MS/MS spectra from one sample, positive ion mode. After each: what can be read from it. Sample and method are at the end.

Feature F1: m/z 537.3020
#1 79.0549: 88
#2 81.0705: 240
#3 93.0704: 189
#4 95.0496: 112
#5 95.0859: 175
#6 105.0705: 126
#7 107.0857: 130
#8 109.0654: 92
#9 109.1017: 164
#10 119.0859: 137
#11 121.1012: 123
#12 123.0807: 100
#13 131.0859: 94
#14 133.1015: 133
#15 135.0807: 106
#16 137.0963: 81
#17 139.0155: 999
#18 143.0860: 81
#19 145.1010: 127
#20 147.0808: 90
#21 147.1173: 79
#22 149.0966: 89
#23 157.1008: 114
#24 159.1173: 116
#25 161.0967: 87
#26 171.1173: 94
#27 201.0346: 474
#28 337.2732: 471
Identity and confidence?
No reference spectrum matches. Formula: undetermined. Low-mass fragments fit 171.1173 C13H15+, 159.1173 C12H15+, 149.0966 C10H13O+, 147.1173 C11H15+, 143.0860 C11H11+, 137.0963 C9H13O+, 135.0807 C9H11O+, 133.1015 C10H13+, 131.0859 C10H11+, 123.0807 C8H11O+, 121.1012 C9H13+, 119.0859 C9H11+, 109.1017 C8H13+, 109.0654 C7H9O+, 107.0857 C8H11+, 105.0705 C8H9+, 95.0859 C7H11+, 95.0496 C6H7O+, 93.0704 C7H9+, 81.0705 C6H9+, 79.0549 C6H7+. tR 10.0 min.

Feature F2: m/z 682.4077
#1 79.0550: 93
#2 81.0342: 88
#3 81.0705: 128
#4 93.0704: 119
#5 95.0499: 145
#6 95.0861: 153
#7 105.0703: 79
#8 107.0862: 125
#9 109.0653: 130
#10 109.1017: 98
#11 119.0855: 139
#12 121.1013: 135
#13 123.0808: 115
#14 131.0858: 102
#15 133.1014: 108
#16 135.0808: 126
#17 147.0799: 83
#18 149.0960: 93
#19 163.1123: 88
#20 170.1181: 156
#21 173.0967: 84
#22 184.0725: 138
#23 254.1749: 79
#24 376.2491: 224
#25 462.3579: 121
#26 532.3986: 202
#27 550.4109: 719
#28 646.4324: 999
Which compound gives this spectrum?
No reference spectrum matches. Formula: undetermined. Losses from the precursor: HCl to 646.4324. Low-mass fragments fit 170.1181 C9H16NO2+, 163.1123 C11H15O+, 149.0960 C10H13O+, 135.0808 C9H11O+, 133.1014 C10H13+, 131.0858 C10H11+, 123.0808 C8H11O+, 121.1013 C9H13+, 119.0855 C9H11+, 109.1017 C8H13+, 109.0653 C7H9O+, 107.0862 C8H11+, 105.0703 C8H9+, 95.0861 C7H11+, 95.0499 C6H7O+, 93.0704 C7H9+, 81.0705 C6H9+, 81.0342 C5H5O+. tR 10.0 min.

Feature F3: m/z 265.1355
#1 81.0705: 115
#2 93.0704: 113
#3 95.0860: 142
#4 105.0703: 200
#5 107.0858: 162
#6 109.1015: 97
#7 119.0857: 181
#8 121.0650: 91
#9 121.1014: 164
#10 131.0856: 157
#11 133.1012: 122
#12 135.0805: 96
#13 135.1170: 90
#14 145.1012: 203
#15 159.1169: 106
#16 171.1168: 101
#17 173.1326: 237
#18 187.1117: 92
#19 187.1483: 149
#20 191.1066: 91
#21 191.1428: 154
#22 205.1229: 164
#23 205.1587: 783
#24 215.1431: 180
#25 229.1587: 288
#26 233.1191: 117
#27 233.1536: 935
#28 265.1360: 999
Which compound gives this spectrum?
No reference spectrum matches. Formula: undetermined. Losses from the precursor: HCl to 229.1587. Low-mass fragments fit 173.1326 C13H17+, 171.1168 C13H15+, 159.1169 C12H15+, 135.1170 C10H15+, 135.0805 C9H11O+, 133.1012 C10H13+, 131.0856 C10H11+, 121.1014 C9H13+, 121.0650 C8H9O+, 119.0857 C9H11+, 109.1015 C8H13+, 107.0858 C8H11+, 105.0703 C8H9+, 95.0860 C7H11+, 93.0704 C7H9+, 81.0705 C6H9+. tR 10.1 min.

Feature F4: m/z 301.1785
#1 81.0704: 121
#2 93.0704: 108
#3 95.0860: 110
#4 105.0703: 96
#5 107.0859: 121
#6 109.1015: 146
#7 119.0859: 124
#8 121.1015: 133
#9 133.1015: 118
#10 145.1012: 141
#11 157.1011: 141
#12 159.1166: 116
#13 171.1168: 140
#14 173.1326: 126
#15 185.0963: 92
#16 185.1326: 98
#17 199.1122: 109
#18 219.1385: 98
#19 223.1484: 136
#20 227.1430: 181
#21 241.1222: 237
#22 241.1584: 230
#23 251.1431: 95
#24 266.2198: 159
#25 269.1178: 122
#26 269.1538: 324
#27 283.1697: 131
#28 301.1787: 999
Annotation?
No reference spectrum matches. Formula: undetermined. Losses from the precursor: H2O to 283.1697, CH4O to 269.1538, C2H4O2 to 241.1584. Low-mass fragments fit 173.1326 C13H17+, 171.1168 C13H15+, 157.1011 C12H13+, 133.1015 C10H13+, 121.1015 C9H13+, 119.0859 C9H11+, 109.1015 C8H13+, 107.0859 C8H11+, 105.0703 C8H9+, 95.0860 C7H11+, 93.0704 C7H9+, 81.0704 C6H9+. tR 10.3 min.

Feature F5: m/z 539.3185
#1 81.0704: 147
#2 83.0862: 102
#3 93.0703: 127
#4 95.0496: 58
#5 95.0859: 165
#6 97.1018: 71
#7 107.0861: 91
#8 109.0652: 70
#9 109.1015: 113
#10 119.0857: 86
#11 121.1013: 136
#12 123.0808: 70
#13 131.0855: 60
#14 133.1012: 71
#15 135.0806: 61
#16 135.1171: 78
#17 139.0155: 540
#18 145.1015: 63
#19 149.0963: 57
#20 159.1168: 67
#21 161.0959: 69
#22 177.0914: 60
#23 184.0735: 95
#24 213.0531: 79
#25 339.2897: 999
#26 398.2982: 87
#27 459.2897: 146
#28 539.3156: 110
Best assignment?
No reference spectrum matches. Formula candidates: C27H48NaO9+ (87% of fragment height). Low-mass fragments fit 159.1168 C12H15+, 149.0963 C10H13O+, 135.1171 C10H15+, 135.0806 C9H11O+, 133.1012 C10H13+, 131.0855 C10H11+, 123.0808 C8H11O+, 121.1013 C9H13+, 119.0857 C9H11+, 109.1015 C8H13+, 109.0652 C7H9O+, 107.0861 C8H11+, 97.1018 C7H13+, 95.0859 C7H11+, 95.0496 C6H7O+, 93.0703 C7H9+, 83.0862 C6H11+, 81.0704 C6H9+. tR 10.4 min.

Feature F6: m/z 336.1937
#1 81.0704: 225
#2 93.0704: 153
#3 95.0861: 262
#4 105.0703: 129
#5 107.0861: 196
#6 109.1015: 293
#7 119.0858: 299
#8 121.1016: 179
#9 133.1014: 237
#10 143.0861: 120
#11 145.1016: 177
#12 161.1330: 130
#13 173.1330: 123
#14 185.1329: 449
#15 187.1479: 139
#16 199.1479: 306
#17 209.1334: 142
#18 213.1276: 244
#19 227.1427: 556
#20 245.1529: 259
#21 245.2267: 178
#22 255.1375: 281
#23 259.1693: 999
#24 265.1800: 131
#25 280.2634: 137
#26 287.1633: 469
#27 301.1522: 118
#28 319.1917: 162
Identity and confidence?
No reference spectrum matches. Formula: undetermined. Low-mass fragments fit 173.1330 C13H17+, 161.1330 C12H17+, 143.0861 C11H11+, 133.1014 C10H13+, 121.1016 C9H13+, 119.0858 C9H11+, 109.1015 C8H13+, 107.0861 C8H11+, 105.0703 C8H9+, 95.0861 C7H11+, 93.0704 C7H9+, 81.0704 C6H9+. tR 10.4 min.

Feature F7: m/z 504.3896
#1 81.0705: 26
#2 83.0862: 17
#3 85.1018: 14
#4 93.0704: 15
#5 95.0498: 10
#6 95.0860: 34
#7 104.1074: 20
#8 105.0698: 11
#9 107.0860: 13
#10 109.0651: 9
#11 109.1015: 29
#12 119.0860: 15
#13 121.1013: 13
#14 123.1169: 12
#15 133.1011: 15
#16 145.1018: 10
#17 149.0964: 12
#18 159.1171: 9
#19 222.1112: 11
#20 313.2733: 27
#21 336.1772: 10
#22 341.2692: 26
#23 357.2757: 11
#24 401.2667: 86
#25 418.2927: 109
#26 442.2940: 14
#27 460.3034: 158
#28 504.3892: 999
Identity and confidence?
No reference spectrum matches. Formula: undetermined. Low-mass fragments fit 159.1171 C12H15+, 149.0964 C10H13O+, 133.1011 C10H13+, 123.1169 C9H15+, 121.1013 C9H13+, 119.0860 C9H11+, 109.1015 C8H13+, 109.0651 C7H9O+, 107.0860 C8H11+, 105.0698 C8H9+, 104.1074 C5H14NO+, 95.0860 C7H11+, 95.0498 C6H7O+, 93.0704 C7H9+, 85.1018 C6H13+, 83.0862 C6H11+, 81.0705 C6H9+. tR 10.5 min.

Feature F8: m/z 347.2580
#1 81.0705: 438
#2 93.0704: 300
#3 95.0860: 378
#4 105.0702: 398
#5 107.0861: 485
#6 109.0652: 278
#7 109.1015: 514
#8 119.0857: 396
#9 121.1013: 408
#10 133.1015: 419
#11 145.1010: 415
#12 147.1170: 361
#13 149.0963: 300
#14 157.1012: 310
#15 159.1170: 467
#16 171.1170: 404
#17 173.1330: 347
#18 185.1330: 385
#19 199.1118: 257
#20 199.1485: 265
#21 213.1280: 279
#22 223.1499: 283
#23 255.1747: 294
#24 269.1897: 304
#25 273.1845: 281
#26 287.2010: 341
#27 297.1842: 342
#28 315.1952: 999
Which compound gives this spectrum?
The ion is C22H35O3+. tR 10.6 min.
Peak assignments: 81.0705 C6H9+ | 93.0704 C7H9+ | 95.0860 C7H11+ | 105.0702 C8H9+ | 107.0861 C8H11+ | 109.0652 C7H9O+ | 109.1015 C8H13+ | 119.0857 C9H11+ | 121.1013 C9H13+ | 133.1015 C10H13+ | 147.1170 C11H15+ | 149.0963 C10H13O+ | 157.1012 C12H13+ | 159.1170 C12H15+ | 171.1170 C13H15+ | 173.1330 C13H17+ | 185.1330 C14H17+ | 199.1485 C15H19+ | 269.1897 C19H25O+ loss of C3H10O2 | 287.2010 C19H27O2+ loss of C3H8O

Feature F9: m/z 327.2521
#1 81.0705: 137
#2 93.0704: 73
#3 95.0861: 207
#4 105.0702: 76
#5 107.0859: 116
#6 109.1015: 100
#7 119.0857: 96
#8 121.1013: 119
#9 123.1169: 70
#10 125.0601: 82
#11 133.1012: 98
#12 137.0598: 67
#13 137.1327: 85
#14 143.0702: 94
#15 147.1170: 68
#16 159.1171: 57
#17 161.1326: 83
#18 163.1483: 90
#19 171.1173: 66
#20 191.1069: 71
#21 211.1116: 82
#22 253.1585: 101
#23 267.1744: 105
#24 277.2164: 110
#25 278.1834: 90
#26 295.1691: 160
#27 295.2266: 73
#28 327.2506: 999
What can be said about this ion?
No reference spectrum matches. Formula: undetermined. Losses from the precursor: CH4O to 295.2266. Low-mass fragments fit 163.1483 C12H19+, 143.0702 C7H11O3+, 137.1327 C10H17+, 125.0601 C7H9O2+, 123.1169 C9H15+, 121.1013 C9H13+, 119.0857 C9H11+, 109.1015 C8H13+, 107.0859 C8H11+, 105.0702 C8H9+, 95.0861 C7H11+, 93.0704 C7H9+, 81.0705 C6H9+. tR 10.6 min.

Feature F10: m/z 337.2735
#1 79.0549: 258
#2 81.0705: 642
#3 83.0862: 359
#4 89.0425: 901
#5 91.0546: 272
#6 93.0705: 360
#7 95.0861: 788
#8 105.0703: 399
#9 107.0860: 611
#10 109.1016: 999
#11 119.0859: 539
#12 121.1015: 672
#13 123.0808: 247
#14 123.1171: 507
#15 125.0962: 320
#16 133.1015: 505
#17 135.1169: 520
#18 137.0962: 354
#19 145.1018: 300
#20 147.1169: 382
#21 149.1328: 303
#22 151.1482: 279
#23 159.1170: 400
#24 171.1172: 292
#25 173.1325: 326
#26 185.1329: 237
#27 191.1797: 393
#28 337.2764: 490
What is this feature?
Likely Pregnanetriol, CC(O)C1(O)CCC2C3CCC4CC(O)CCC4(C)C3CCC21C or a close isomer (C21H36O3, [M+H]+). tR 10.7 min.
Candidates for C21H36O3 [M+H]+, with the chance of each: Pregnanetriol, CC(O)C1(O)CCC2C3CCC4CC(O)CCC4(C)C3CCC21C, p=45% | COC12CCC3C(C)(C(=O)O)CCCC3(C)C1CCC(C(C)C)C2, p=6% | not listed, p=49%
Peak assignments: 79.0549 C6H7+ | 81.0705 C6H9+ | 83.0862 C6H11+ | 91.0546 C7H7+ | 93.0705 C7H9+ | 95.0861 C7H11+ | 105.0703 C8H9+ | 107.0860 C8H11+ | 109.1016 C8H13+ | 119.0859 C9H11+ | 121.1015 C9H13+ | 123.0808 C8H11O+ | 123.1171 C9H15+ | 125.0962 C8H13O+ | 133.1015 C10H13+ | 135.1169 C10H15+ | 137.0962 C9H13O+ | 147.1169 C11H15+ | 149.1328 C11H17+ | 151.1482 C11H19+ | 159.1170 C12H15+ | 171.1172 C13H15+ | 173.1325 C13H17+ | 185.1329 C14H17+ | 191.1797 C14H23+ | 337.2764 C21H37O3+ (precursor)

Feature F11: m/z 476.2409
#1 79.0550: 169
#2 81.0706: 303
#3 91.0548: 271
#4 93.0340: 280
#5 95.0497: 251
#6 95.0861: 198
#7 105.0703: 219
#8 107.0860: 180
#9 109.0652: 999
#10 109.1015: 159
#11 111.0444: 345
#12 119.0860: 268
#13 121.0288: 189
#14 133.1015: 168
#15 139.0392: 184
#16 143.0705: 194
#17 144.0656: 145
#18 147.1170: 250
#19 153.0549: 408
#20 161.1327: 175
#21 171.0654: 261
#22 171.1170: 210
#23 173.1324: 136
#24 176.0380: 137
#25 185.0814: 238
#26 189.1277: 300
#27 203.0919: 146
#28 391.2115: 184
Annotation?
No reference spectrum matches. Formula candidates: C22H39NO8P+ (100% of fragment height). The first would be C22H38NO8P as [M+H]+. Under C22H39NO8P+: fragment formulas: 203.0919 C9H15O5+, 189.1277 C13H17O+, 185.0814 C9H13O4+, 173.1324 C13H17+, 171.1170 C13H15+, 171.0654 C8H11O4+, 161.1327 C12H17+, 153.0549 C8H9O3+, 147.1170 C11H15+, 144.0656 C6H10NO3+, 143.0705 C7H11O3+, 139.0392 C7H7O3+, 133.1015 C10H13+, 121.0288 C7H5O2+, 119.0860 C9H11+, 111.0444 C6H7O2+, 109.1015 C8H13+, 109.0652 C7H9O+, 107.0860 C8H11+, 105.0703 C8H9+, 95.0861 C7H11+, 95.0497 C6H7O+, 93.0340 C6H5O+, 91.0548 C7H7+, 81.0706 C6H9+, 79.0550 C6H7+. tR 10.7 min.

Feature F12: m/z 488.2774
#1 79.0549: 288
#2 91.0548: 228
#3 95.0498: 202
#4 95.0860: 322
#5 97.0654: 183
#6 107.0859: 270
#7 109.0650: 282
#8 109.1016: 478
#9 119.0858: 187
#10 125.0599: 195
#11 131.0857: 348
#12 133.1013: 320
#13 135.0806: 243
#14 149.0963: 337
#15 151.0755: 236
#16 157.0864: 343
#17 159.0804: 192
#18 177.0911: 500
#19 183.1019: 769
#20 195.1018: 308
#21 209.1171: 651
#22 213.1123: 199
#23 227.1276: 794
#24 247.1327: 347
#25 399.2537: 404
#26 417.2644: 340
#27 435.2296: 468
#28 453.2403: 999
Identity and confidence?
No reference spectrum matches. Formula: undetermined. Low-mass fragments fit 159.0804 C11H11O+, 157.0864 C8H13O3+, 149.0963 C10H13O+, 135.0806 C9H11O+, 133.1013 C10H13+, 131.0857 C10H11+, 125.0599 C7H9O2+, 119.0858 C9H11+, 109.1016 C8H13+, 109.0650 C7H9O+, 107.0859 C8H11+, 97.0654 C6H9O+, 95.0860 C7H11+, 95.0498 C6H7O+, 91.0548 C7H7+, 79.0549 C6H7+. Often a marker: 91.0548 (benzyl or tropylium); isomers are possible. tR 10.8 min.

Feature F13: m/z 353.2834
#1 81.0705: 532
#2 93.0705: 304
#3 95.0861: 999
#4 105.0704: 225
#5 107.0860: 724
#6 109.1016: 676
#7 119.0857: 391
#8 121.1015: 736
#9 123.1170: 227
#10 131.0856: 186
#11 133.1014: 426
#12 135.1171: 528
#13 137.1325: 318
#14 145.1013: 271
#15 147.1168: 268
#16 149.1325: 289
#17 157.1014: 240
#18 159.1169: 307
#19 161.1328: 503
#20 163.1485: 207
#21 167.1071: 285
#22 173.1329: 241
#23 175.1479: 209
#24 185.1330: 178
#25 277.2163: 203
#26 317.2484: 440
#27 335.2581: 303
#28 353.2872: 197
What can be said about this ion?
The ion is C25H37O+. A better scan would help confirm this. tR 11.0 min.
Peak assignments: 81.0705 C6H9+ | 93.0705 C7H9+ | 95.0861 C7H11+ | 105.0704 C8H9+ | 107.0860 C8H11+ | 109.1016 C8H13+ | 119.0857 C9H11+ | 121.1015 C9H13+ | 123.1170 C9H15+ | 131.0856 C10H11+ | 133.1014 C10H13+ | 135.1171 C10H15+ | 137.1325 C10H17+ | 147.1168 C11H15+ | 149.1325 C11H17+ | 157.1014 C12H13+ | 159.1169 C12H15+ | 161.1328 C12H17+ | 163.1485 C12H19+ | 173.1329 C13H17+ | 175.1479 C13H19+ | 185.1330 C14H17+ | 353.2872 C25H37O+ (precursor)

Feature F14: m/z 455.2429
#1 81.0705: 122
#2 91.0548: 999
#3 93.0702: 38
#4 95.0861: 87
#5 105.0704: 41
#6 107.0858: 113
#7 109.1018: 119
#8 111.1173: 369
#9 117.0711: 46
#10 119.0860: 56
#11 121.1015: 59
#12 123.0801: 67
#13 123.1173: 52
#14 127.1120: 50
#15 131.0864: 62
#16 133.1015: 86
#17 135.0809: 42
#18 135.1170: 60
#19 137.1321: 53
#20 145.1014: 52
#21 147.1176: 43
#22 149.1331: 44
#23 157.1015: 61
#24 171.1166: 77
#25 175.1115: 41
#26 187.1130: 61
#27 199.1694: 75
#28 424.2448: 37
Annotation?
C27H35O6+; most likely C27H34O6 as [M+H]+. No structure assigned. tR 11.0 min.
Peak assignments: 81.0705 C6H9+ | 91.0548 C7H7+ | 95.0861 C7H11+ | 105.0704 C8H9+ | 107.0858 C8H11+ | 109.1018 C8H13+ | 111.1173 C8H15+ | 117.0711 C9H9+ | 119.0860 C9H11+ | 121.1015 C9H13+ | 123.0801 C8H11O+ | 123.1173 C9H15+ | 127.1120 C8H15O+ | 131.0864 C10H11+ | 133.1015 C10H13+ | 135.0809 C9H11O+ | 135.1170 C10H15+ | 137.1321 C10H17+ | 147.1176 C11H15+ | 149.1331 C11H17+ | 157.1015 C12H13+ | 171.1166 C13H15+ | 175.1115 C12H15O+ | 187.1130 C13H15O+ | 199.1694 C12H23O2+

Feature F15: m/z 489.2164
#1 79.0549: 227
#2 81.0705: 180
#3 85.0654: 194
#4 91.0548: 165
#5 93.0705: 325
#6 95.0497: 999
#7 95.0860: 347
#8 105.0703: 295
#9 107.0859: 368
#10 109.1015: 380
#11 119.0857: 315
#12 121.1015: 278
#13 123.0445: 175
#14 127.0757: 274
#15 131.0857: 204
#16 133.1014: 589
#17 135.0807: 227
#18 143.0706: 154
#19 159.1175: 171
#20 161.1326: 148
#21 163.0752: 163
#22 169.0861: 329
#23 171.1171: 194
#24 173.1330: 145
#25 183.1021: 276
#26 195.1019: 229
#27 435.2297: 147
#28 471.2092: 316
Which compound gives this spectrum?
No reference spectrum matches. Formula candidates: C19H37O14+ (100% of fragment height); C32H29N2O3+ (100% of fragment height); C24H33N4O5S+ (95% of fragment height). The first would be C19H36O14 as [M+H]+. Under C19H37O14+: main product ions: 471.2092 C19H35O13+, 195.1019 C11H15O3+, 183.1021 C10H15O3+, 173.1330 C13H17+, 171.1171 C13H15+, 169.0861 C9H13O3+, 163.0752 C10H11O2+, 161.1326 C12H17+, 159.1175 C12H15+, 143.0706 C7H11O3+, 135.0807 C9H11O+, 133.1014 C10H13+, 131.0857 C10H11+, 127.0757 C7H11O2+, 123.0445 C7H7O2+, 121.1015 C9H13+, 119.0857 C9H11+, 109.1015 C8H13+, 107.0859 C8H11+, 105.0703 C8H9+, 95.0860 C7H11+, 95.0497 C6H7O+, 93.0705 C7H9+, 91.0548 C7H7+, 85.0654 C5H9O+, 81.0705 C6H9+, 79.0549 C6H7+. tR 11.1 min.

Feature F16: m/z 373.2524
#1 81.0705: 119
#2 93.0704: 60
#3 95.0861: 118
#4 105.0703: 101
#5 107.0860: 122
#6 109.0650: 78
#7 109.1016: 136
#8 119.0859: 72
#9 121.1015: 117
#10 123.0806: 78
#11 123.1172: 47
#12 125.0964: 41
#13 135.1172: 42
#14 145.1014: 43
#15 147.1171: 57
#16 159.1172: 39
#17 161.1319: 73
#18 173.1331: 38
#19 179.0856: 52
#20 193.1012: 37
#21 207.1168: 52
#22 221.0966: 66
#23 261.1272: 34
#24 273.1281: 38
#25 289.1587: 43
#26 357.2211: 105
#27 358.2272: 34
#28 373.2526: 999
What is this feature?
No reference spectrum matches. Formula candidates: C27H33O+ (95% of fragment height). Under C27H33O+: assigned ions: 357.2211 C26H29O+, 289.1587 C21H21O+, 273.1281 C20H17O+, 261.1272 C19H17O+, 221.0966 C16H13O+, 207.1168 C16H15+, 193.1012 C15H13+, 179.0856 C14H11+, 173.1331 C13H17+, 161.1319 C12H17+, 159.1172 C12H15+, 147.1171 C11H15+, 135.1172 C10H15+, 125.0964 C8H13O+, 123.1172 C9H15+, 123.0806 C8H11O+, 121.1015 C9H13+, 119.0859 C9H11+, 109.1016 C8H13+, 109.0650 C7H9O+, 107.0860 C8H11+, 105.0703 C8H9+, 95.0861 C7H11+, 93.0704 C7H9+, 81.0705 C6H9+. tR 11.7 min.

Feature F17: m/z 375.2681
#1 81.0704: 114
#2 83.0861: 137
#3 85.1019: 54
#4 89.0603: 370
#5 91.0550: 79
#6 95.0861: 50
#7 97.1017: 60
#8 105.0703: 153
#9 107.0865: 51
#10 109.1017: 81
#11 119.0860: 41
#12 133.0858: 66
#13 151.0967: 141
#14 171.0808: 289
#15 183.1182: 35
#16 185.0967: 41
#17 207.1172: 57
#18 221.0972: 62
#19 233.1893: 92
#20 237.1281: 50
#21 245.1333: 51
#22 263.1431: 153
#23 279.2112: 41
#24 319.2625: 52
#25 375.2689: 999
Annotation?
Best ion formula, uncertain: C27H35O+. A better scan would help confirm this. tR 11.9 min.
Peak assignments: 81.0704 C6H9+ | 83.0861 C6H11+ | 85.1019 C6H13+ | 91.0550 C7H7+ | 95.0861 C7H11+ | 97.1017 C7H13+ | 105.0703 C8H9+ | 107.0865 C8H11+ | 109.1017 C8H13+ | 119.0860 C9H11+ | 171.0808 C12H11O+ | 183.1182 C14H15+ | 185.0967 C13H13O+ | 207.1172 C16H15+ | 221.0972 C16H13O+ | 237.1281 C17H17O+ | 245.1333 C19H17+ | 263.1431 C19H19O+ | 279.2112 C21H27+ loss of C6H8O | 375.2689 C27H35O+ (precursor)

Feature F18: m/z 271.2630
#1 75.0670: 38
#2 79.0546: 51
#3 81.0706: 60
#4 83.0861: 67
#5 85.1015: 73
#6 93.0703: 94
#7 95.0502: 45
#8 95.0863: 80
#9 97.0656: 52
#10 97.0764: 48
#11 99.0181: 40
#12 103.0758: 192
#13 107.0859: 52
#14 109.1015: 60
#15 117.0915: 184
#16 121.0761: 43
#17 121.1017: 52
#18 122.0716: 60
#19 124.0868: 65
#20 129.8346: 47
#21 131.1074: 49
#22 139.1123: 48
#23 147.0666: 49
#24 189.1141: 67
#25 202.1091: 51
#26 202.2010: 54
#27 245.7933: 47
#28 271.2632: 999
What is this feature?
Likely Methyl hexadecanoate, CCCCCCCCCCCCCCCC(=O)OC or a close isomer (C17H34O2, [M+H]+). tR 12.2 min.
Candidates for C17H34O2 [M+H]+, with the chance of each: Methyl hexadecanoate, CCCCCCCCCCCCCCCC(=O)OC, p=45% | not listed, p=55%
Peak assignments: 79.0546 C6H7+ | 81.0706 C6H9+ | 83.0861 C6H11+ | 85.1015 C6H13+ | 93.0703 C7H9+ | 95.0863 C7H11+ | 97.0656 C6H9O+ | 103.0758 C5H11O2+ | 107.0859 C8H11+ | 109.1015 C8H13+ | 117.0915 C6H13O2+ | 121.1017 C9H13+ | 131.1074 C7H15O2+ | 139.1123 C9H15O+ | 271.2632 C17H35O2+ (precursor)

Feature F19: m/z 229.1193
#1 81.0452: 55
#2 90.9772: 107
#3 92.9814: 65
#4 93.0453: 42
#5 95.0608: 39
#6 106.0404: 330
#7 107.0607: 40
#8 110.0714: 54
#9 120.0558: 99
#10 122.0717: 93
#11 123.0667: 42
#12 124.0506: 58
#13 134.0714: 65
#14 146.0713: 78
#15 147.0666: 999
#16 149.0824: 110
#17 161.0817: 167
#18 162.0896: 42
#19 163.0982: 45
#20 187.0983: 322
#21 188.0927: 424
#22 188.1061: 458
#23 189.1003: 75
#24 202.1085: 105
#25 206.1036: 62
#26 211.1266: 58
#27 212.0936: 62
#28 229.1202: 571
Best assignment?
Best ion formula, uncertain: C11H13N6+. tR 13.0 min.
Peak assignments: 81.0452 C4H5N2+ | 93.0453 C5H5N2+ | 106.0404 C5H4N3+ | 110.0714 C5H8N3+ | 120.0558 C6H6N3+ | 122.0717 C6H8N3+ | 123.0667 C5H7N4+ | 134.0714 C7H8N3+ loss of C4H5N3 | 146.0713 C8H8N3+ loss of C3H5N3 | 147.0666 C7H7N4+ loss of C4H6N2 | 149.0824 C7H9N4+ loss of C4H4N2 | 161.0817 C8H9N4+ loss of C3H4N2 | 163.0982 C8H11N4+ loss of C3H2N2 | 187.0983 C10H11N4+ loss of CH2N2 | 188.0927 C9H10N5+ loss of C2H3N | 188.1061 C10H12N4+• | 202.1085 C10H12N5+ loss of HCN | 212.0936 C11H10N5+ loss of NH3 | 229.1202 C11H13N6+ (precursor)

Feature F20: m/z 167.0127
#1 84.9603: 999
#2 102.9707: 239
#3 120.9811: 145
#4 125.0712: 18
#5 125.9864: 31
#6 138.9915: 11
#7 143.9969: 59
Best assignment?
Reads as inorganic or metal-containing ion. tR 13.4 min.

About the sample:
Source given for the study: environmental samples
MS platform: Q Exactive
Study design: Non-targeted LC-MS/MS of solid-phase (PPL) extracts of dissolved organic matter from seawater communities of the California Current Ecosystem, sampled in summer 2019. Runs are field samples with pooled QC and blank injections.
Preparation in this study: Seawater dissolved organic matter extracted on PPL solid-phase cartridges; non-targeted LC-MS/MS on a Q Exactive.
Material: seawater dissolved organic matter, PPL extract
Extract: PPL solid-phase extraction
Setting: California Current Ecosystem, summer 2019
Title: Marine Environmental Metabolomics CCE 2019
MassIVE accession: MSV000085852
